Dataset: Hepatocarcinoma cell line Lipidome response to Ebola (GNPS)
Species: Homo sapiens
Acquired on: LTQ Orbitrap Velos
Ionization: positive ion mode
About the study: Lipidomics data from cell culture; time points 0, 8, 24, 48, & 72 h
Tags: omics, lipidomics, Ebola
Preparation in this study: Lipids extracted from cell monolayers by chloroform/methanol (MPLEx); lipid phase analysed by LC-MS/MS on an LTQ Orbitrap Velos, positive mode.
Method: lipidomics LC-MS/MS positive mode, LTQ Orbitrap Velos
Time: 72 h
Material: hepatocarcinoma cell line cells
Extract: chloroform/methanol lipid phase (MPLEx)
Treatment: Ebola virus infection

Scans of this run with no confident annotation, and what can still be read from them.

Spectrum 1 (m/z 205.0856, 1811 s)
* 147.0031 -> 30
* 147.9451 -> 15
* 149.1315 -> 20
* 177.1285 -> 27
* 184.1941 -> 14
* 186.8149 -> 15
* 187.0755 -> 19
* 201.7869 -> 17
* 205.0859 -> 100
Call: Ion formula probably C12H13O3+. This scan alone may not settle the call.

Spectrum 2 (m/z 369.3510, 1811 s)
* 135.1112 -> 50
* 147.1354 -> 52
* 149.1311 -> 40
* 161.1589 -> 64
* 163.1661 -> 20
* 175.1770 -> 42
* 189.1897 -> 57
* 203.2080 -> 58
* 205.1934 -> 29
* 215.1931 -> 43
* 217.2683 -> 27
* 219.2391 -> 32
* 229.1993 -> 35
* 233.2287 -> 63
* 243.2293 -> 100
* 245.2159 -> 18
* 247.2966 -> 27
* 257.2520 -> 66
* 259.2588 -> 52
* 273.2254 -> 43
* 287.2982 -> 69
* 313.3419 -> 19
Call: Ion formula C27H45+; adduct and structure open. This scan alone may not settle the call. Much of the strong signal is not assigned to this ion.

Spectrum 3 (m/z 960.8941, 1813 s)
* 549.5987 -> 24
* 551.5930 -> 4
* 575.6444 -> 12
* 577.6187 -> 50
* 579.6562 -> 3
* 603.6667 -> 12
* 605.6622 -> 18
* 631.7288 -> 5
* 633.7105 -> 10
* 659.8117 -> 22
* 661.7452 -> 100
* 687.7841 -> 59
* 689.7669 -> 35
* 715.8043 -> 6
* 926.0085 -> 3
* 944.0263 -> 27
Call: Ion formula probably C61H118NO6+.
